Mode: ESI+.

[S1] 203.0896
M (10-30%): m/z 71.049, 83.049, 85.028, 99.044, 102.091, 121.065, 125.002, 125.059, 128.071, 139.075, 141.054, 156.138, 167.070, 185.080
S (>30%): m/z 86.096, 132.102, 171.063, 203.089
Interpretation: Mass differences fit CH4O to 171.063. Small ions: 141.054 C7H9O3+, 139.075 C8H11O2+, 128.071 C6H10NO2+, 125.059 C7H9O2+, 99.044 C5H7O2+, 85.028 C4H5O2+, 83.049 C5H7O+, 71.049 C4H7O+. RT 31 s.

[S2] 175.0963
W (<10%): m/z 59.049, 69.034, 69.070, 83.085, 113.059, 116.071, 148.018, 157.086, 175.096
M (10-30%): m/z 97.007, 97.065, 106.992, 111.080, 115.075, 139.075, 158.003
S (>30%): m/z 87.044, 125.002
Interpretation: Fragments: 157.086 C8H13O3+, 139.075 C8H11O2+, 115.075 C6H11O2+, 111.080 C7H11O+, 97.065 C6H9O+, 87.044 C4H7O2+. C8H15O4+; most likely C8H14O4 as [M+H]+. No structure assigned. RT 31 s.

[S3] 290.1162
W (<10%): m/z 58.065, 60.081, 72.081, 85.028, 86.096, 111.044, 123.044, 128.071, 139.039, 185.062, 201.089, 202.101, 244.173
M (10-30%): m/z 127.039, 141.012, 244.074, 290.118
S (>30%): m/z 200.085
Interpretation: Tentative formulas, best first: C11H20N3O4S+ (score 0.33, explains 91%). Mass differences fit C2H6O to 244.074. Small ions: 127.039 C6H7O3+, 60.081 C3H10N+. RT 27 s.

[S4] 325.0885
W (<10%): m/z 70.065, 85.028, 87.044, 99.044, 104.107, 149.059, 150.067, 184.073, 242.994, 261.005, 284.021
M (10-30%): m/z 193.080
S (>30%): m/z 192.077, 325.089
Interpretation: Composition C13H18NaO8+; not identified further. Another ion of the same compound would help confirm this. RT 31 s.

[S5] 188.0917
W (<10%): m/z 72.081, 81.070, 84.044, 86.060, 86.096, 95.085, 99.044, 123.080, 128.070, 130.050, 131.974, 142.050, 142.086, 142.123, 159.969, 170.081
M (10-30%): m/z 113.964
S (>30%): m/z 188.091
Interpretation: C8H14NO4+; most likely C8H13NO4 as [M+H]+. No structure assigned. A better scan would help confirm this. RT 23 s.

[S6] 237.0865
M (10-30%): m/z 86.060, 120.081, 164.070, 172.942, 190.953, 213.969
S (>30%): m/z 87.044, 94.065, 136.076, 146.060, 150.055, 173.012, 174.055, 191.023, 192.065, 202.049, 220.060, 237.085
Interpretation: Assigned ions: 220.060 C11H10NO4+, 192.065 C10H10NO3+, 174.055 C10H8NO2+, 146.060 C9H8NO+, 136.076 C8H10NO+, 87.044 C4H7O2+. Likely Formylkynurenine, NC(CC(=O)c1ccccc1NC=O)C(=O)O (C11H12N2O4, [M+H]+). RT 31 s.
Chance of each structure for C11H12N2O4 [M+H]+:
0.86 Formylkynurenine, NC(CC(=O)c1ccccc1NC=O)C(=O)O
0.14 something else

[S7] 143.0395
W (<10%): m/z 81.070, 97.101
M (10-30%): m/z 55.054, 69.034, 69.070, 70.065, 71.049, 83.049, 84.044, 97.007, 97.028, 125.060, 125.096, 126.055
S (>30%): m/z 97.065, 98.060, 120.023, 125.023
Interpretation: Small ions: 98.060 C5H8NO+, 97.065 C6H9O+, 84.044 C4H6NO+, 83.049 C5H7O+, 71.049 C4H7O+, 70.065 C4H8N+, 69.070 C5H9+, 69.034 C4H5O+. RT 28 s.

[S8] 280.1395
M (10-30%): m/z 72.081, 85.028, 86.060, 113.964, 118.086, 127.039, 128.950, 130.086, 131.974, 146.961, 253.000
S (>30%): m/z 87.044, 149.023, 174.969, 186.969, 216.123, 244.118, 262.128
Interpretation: Ion formula probably C11H22NO7+. A better scan would help confirm this. RT 23 s.
Chance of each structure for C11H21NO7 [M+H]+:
0.11 CC(C)C(NCC(=O)C(O)C(O)C(O)CO)C(=O)O
0.11 N-(1-deoxy-fructopyranos-1-yl)-valine betaine, CC(C)C(NCC1(O)OCC(O)C(O)C1O)C(=O)O
0.10 N-(1-Deoxy-1-fructosyl)valine, CC(C)C(NCC1(O)OC(CO)C(O)C1O)C(=O)O
0.03 Fructosyl valine, CC(C)C(NC1(CO)OC(CO)C(O)C1O)C(=O)O
0.65 something else

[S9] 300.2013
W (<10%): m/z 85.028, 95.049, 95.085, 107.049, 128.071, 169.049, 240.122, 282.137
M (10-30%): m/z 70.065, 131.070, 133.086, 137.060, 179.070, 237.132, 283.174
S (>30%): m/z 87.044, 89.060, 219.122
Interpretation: [M+NH4]+ of C12H26O7; best candidate, uncertain: Hexaethylene glycol, OCCOCCOCCOCCOCCOCCO. RT 28 s.
Chance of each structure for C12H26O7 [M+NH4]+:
0.58 Hexaethylene glycol, OCCOCCOCCOCCOCCOCCO
0.42 something else

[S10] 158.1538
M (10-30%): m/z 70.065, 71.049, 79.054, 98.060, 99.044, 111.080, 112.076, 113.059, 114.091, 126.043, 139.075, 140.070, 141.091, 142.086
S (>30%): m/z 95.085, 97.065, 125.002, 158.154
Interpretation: Assigned ions: 114.091 C6H12NO+, 95.085 C7H11+, 71.049 C4H7O+, 70.065 C4H8N+. C9H20NO+; most likely C9H19NO as [M+H]+. No structure assigned. RT 25 s.

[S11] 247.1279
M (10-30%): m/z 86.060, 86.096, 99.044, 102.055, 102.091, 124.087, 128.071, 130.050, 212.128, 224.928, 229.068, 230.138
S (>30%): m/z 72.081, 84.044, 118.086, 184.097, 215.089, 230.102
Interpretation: C10H19N2O5+; most likely C10H18N2O5 as [M+H]+. No structure assigned. A better scan would help confirm this. RT 28 s.
Chance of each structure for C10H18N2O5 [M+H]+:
0.17 gamma-glutamylvaline, CC(C)C(NC(=O)CCC(N)C(=O)O)C(=O)O
0.10 2-amino-5-[[(1S)-1-carboxybutyl]amino]-5-oxopentanoic acid, CCCC(NC(=O)CCC(N)C(=O)O)C(=O)O
0.04 H-glu-val-oh, CC(C)C(NC(=O)C(N)CCC(=O)O)C(=O)O
0.69 something else

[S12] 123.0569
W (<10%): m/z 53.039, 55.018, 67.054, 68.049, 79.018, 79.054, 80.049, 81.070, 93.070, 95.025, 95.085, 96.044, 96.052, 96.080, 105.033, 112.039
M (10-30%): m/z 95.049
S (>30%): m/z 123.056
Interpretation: Mass differences fit C2H4 to 95.025. Small ions: 96.044 C5H6NO+, 95.049 C6H7O+, 80.049 C5H6N+, 79.054 C6H7+, 67.054 C5H7+. RT 31 s.

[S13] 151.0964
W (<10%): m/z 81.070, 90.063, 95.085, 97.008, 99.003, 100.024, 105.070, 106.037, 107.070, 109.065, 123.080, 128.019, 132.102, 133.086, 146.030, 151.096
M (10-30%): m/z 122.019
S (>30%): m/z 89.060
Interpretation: Fragments: 107.070 C4H11O3+, 89.060 C4H9O2+. Likely Triethylene glycol, OCCOCCOCCO (C6H14O4, [M+H]+). Class: Organooxygen compounds. RT 25 s.
Chance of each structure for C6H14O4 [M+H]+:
0.78 Triethylene glycol, OCCOCCOCCO
0.22 something else

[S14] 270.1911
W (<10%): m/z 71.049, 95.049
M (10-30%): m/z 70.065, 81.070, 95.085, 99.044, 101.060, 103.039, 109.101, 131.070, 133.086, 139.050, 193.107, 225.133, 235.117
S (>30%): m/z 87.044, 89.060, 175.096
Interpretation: Ion formula probably C11H28NO6+. This spectrum alone may not be enough to confirm it. RT 30 s.
Chance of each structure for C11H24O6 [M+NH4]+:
0.38 2,5,8,11,14-Pentaoxahexadecan-16-ol, COCCOCCOCCOCCOCCO
0.62 something else

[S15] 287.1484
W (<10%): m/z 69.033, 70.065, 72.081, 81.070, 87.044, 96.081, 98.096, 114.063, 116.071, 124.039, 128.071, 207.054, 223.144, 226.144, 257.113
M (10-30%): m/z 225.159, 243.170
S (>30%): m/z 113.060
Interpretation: C14H23O6+; most likely C14H22O6 as [M+H]+. No structure assigned. RT 29 s.
Chance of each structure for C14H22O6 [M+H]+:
0.44 C=C(C)C(=O)OCCOCCOCCOC(=O)C(=C)C
0.56 something else

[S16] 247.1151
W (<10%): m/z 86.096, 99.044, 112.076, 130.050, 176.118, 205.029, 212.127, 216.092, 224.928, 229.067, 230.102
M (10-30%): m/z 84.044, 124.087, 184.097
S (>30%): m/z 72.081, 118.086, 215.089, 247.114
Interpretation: Ion formula probably C9H20NaO6+. RT 30 s.

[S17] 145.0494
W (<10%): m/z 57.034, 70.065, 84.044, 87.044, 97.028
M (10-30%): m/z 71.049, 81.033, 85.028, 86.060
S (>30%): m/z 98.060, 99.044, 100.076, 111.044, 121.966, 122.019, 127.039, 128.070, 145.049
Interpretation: Assigned ions: 127.039 C6H7O3+, 99.044 C5H7O2+, 87.044 C4H7O2+, 85.028 C4H5O2+, 81.033 C5H5O+, 71.049 C4H7O+. Composition C6H9O4+; not identified further. Some main peaks are unassigned, so the spectrum may be mixed. RT 26 s.

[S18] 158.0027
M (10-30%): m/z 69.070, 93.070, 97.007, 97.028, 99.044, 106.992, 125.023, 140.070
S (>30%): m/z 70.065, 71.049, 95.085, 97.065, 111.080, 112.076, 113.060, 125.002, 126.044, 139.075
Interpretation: Small ions: 125.023 C6H5O3+, 97.028 C5H5O2+. RT 29 s.

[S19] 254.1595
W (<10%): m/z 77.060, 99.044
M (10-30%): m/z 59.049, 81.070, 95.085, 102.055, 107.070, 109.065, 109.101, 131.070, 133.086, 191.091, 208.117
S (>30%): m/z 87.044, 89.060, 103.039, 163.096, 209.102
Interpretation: Assigned ions: 209.102 C8H17O6+, 87.044 C4H7O2+. C10H24NO6+; most likely C10H20O6 as [M+NH4]+. No structure assigned. RT 32 s.

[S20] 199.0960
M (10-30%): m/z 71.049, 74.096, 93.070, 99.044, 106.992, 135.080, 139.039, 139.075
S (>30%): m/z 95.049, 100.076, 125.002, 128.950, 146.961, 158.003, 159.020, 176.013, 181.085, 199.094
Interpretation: Composition C10H15O4+; not identified further. A better scan would help confirm this. RT 27 s.

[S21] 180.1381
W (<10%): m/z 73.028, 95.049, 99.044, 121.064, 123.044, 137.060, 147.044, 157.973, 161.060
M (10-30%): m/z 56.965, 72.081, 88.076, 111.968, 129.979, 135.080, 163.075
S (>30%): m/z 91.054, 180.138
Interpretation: Assigned ions: 135.080 C9H11O+, 121.064 C8H9O+, 95.049 C6H7O+, 91.054 C7H7+, 88.076 C4H10NO+, 72.081 C4H10N+. C11H18NO+; most likely C11H18NO as [M]+. No structure assigned. RT 34 s.
Chance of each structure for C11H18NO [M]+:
0.50 benzyl-(2-hydroxyethyl)-dimethylazanium, C[N+](C)(CCO)Cc1ccccc1
0.50 something else

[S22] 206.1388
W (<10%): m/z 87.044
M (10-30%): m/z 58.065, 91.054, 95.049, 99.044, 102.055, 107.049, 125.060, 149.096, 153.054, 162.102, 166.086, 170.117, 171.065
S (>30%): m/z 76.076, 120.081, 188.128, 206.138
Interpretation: Peaks explained: 120.081 C8H10N+, 76.076 C3H10NO+. Likely Dexpanthenol, CC(C)(CO)C(O)C(=O)NCCCO (C9H19NO4, [M+H]+). RT 30 s.
Chance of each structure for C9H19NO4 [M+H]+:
0.80 Dexpanthenol, CC(C)(CO)C(O)C(=O)NCCCO
0.20 something else

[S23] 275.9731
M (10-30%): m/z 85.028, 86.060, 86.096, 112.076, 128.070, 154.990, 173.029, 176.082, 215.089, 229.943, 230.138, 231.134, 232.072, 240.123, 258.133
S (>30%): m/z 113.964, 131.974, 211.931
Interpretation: Likely iron adduct ion: FeC6H10N3O4S+. RT 28 s.

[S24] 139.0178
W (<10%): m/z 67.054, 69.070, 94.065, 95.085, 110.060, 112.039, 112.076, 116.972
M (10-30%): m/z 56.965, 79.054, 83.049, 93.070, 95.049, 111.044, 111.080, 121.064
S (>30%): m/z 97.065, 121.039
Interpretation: No annotation. RT 27 s.

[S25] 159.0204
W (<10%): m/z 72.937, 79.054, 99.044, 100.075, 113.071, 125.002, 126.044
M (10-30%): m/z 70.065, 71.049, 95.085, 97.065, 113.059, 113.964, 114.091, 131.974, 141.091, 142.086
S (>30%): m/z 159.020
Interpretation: Mass differences fit C2H7N to 113.964, HPO3 to 79.054. Small ions: 99.044 C5H7O2+, 79.054 C6H7+, 71.049 C4H7O+. RT 27 s.

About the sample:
Source given for the study: built environment
Instrument: Q Exactive
Setting: research building
Material: cloth surface swab
Surface location: floor_lab
Method: C18 positive ESI Q Exactive Plus
Extract: 50% ethanol
Dataset: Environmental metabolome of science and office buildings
